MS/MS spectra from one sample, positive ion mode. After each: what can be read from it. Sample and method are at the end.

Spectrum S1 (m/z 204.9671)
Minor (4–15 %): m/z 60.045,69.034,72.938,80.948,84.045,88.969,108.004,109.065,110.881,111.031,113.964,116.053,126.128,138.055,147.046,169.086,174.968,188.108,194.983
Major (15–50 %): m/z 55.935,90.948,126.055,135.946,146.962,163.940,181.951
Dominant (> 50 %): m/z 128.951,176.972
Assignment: Likely inorganic or metal-containing ion. RT 8.7 min.

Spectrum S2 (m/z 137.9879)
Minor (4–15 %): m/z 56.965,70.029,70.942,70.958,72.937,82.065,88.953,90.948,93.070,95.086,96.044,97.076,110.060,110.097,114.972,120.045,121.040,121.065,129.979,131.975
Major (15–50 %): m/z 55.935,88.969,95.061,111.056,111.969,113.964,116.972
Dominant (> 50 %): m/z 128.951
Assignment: Likely inorganic or metal-containing ion. RT 8.7 min.

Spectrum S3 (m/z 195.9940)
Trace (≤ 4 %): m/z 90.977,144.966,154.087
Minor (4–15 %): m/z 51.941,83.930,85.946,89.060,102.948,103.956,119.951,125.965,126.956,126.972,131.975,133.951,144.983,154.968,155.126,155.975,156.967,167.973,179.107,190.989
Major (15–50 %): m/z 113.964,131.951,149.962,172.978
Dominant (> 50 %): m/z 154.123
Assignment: Likely inorganic or metal-containing ion. RT 8.7 min.

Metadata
Source: Homo sapiens
MS platform: Q Exactive
Study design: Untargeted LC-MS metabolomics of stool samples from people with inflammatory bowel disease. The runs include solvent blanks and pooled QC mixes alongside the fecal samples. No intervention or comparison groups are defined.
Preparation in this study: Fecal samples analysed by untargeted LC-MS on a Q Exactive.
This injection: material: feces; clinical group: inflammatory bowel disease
Title: IBD Stool Samples Metabolomics
Keywords: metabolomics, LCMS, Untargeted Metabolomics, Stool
